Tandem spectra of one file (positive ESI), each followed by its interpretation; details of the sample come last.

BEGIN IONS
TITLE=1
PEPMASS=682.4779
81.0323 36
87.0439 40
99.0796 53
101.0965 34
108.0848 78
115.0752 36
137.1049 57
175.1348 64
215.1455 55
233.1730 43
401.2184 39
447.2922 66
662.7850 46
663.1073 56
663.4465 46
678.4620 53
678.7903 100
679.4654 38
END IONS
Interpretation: By mass alone: 115.0752 C6H11O2+, 101.0965 C6H13O+, 87.0439 C4H7O2+. RT = 9.3 min

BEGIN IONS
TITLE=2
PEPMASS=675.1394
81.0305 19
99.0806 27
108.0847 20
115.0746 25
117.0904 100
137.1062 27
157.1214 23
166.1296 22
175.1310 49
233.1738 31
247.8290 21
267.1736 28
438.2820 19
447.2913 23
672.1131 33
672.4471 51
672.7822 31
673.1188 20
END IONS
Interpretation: By mass alone: 137.1062 C8H13N2+, 99.0806 C6H11O+. RT = 9.4 min

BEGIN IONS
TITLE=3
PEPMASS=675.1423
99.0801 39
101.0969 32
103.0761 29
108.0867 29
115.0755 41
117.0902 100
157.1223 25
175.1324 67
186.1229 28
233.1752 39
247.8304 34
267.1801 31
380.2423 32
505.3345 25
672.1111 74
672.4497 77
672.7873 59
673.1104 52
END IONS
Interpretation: By mass alone: 157.1223 C9H17O2+, 115.0755 C6H11O2+, 99.0801 C6H11O+. RT = 9.4 min

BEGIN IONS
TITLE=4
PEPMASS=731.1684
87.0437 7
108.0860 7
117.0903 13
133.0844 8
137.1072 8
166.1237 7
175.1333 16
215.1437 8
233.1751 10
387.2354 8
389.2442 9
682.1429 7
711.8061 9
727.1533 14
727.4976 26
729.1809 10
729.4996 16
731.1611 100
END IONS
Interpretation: By mass alone: 137.1072 C8H13N2+, 87.0437 C4H7O2+. RT = 9.4 min

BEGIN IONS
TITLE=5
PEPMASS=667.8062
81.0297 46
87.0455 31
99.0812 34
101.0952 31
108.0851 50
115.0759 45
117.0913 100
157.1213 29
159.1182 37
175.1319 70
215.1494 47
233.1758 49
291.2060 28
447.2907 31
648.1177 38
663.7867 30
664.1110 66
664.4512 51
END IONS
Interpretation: By mass alone: 117.0913 C6H13O2+. RT = 9.4 min

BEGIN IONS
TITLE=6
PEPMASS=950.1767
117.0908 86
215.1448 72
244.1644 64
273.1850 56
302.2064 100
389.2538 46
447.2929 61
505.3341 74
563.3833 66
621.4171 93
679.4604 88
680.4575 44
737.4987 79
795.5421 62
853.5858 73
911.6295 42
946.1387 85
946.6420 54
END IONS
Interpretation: By mass alone: 117.0908 C6H13O2+. RT = 9.4 min

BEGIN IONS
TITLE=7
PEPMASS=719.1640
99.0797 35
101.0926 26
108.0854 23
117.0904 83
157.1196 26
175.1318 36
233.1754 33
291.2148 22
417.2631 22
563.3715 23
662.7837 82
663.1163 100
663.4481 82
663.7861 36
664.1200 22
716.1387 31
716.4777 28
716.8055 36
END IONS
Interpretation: Best ion formula, uncertain: C36H31O16+. A better scan would help confirm this. Much of the strong signal is not assigned to this ion. RT = 9.3 min

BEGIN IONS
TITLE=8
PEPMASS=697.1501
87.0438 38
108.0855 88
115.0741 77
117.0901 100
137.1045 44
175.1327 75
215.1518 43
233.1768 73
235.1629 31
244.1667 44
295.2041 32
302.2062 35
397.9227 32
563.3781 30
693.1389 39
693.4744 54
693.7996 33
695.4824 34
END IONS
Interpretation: By mass alone: 87.0438 C4H7O2+. RT = 9.3 min

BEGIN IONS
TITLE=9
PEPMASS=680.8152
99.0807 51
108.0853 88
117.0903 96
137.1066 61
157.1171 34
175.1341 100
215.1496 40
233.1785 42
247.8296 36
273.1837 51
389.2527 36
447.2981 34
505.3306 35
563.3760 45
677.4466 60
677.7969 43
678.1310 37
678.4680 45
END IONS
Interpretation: By mass alone: 137.1066 C8H13N2+, 99.0807 C6H11O+. RT = 9.4 min

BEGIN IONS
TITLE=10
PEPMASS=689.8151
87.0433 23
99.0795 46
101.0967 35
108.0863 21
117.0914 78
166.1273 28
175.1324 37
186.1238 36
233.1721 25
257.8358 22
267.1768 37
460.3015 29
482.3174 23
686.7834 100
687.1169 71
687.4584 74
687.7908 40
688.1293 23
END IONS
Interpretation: By mass alone: 117.0914 C6H13O2+, 87.0433 C4H7O2+. RT = 9.3 min

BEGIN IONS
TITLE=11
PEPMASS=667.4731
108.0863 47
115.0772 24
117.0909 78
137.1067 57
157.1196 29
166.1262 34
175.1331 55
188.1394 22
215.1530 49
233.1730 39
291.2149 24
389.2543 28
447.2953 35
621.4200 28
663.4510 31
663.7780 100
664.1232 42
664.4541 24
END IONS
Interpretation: By mass alone: 137.1067 C8H13N2+, 117.0909 C6H13O2+. RT = 9.4 min

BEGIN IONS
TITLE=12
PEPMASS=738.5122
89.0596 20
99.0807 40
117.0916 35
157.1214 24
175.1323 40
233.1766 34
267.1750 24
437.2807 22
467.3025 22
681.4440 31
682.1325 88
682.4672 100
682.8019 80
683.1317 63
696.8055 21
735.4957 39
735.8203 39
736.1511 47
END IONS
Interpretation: By mass alone: 99.0807 C6H11O+, 89.0596 C4H9O2+. Often a marker: 89.0596 (polyethylene glycol unit); isomers are possible. RT = 9.4 min

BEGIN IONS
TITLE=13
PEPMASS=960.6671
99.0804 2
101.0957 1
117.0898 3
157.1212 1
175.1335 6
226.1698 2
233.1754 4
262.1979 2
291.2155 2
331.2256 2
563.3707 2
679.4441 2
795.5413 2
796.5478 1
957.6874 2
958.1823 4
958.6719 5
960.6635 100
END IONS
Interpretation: By mass alone: 101.0957 C6H13O+, 99.0804 C6H11O+. RT = 9.3 min

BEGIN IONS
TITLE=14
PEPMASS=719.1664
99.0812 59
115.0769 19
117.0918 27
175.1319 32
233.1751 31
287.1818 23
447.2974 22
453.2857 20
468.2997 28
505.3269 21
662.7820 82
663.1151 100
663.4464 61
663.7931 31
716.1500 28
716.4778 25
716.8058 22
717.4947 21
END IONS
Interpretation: Unknown. RT = 9.3 min

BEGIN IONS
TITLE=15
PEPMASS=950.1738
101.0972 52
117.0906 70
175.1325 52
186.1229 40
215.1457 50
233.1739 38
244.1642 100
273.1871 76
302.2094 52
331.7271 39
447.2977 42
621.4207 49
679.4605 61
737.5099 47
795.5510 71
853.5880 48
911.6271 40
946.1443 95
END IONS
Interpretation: By mass alone: 117.0906 C6H13O2+. RT = 9.4 min

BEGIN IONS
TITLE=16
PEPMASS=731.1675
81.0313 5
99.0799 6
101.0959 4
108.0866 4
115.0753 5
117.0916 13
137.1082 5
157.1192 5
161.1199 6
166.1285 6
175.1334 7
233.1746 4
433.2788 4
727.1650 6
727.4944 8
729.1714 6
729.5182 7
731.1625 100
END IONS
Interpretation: By mass alone: 115.0753 C6H11O2+, 101.0959 C6H13O+. RT = 9.4 min

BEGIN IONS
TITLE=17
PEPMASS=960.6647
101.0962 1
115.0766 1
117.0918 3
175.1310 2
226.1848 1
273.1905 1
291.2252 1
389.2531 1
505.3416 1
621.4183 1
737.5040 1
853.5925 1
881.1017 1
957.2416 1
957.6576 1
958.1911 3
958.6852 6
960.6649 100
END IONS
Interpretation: By mass alone: 101.0962 C6H13O+. RT = 9.3 min

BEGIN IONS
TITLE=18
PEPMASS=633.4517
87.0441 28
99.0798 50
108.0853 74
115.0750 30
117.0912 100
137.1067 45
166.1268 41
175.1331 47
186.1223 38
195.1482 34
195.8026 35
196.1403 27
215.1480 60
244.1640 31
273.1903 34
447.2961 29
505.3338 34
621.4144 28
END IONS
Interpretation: By mass alone: 137.1067 C8H13N2+, 117.0912 C6H13O2+, 115.0750 C6H11O2+, 87.0441 C4H7O2+. RT = 9.3 min

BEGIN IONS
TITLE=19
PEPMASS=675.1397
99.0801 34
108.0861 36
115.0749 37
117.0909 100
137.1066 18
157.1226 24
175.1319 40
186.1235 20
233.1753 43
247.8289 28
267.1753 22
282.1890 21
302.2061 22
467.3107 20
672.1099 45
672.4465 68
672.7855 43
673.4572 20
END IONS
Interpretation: By mass alone: 157.1226 C9H17O2+, 137.1066 C8H13N2+, 117.0909 C6H13O2+, 99.0801 C6H11O+. RT = 9.4 min

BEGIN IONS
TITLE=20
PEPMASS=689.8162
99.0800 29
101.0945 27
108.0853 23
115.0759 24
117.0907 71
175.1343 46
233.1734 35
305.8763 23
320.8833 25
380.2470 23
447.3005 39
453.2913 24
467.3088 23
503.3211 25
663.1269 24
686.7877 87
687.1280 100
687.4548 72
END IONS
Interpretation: By mass alone: 117.0907 C6H13O2+, 99.0800 C6H11O+. RT = 9.3 min

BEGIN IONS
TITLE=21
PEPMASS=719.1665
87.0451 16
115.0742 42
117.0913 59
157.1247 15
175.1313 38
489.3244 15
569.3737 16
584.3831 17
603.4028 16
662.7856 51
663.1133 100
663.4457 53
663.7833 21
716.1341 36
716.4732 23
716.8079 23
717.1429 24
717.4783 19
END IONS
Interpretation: By mass alone: 117.0913 C6H13O2+. RT = 9.3 min

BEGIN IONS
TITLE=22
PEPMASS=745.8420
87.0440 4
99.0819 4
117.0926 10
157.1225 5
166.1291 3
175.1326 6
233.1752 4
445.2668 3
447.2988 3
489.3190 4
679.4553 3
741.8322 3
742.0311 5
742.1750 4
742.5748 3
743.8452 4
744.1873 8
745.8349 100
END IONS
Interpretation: By mass alone: 157.1225 C9H17O2+, 87.0440 C4H7O2+. RT = 9.4 min

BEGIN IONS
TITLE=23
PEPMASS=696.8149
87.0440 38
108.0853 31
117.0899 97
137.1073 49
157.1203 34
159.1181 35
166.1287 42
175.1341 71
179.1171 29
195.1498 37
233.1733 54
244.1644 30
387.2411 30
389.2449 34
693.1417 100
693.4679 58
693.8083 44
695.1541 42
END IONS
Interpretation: By mass alone: 137.1073 C8H13N2+, 87.0440 C4H7O2+. RT = 9.3 min

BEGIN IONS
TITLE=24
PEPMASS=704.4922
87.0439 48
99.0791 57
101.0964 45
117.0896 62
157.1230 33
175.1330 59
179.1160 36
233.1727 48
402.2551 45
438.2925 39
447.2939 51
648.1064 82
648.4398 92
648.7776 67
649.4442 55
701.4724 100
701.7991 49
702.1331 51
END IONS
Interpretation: By mass alone: 101.0964 C6H13O+, 87.0439 C4H7O2+. RT = 9.3 min

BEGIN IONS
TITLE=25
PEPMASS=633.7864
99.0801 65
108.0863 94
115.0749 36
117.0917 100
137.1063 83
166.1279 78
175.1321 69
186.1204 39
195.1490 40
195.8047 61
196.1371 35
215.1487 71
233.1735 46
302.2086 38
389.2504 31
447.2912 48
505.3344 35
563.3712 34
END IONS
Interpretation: By mass alone: 137.1063 C8H13N2+, 99.0801 C6H11O+. RT = 9.3 min
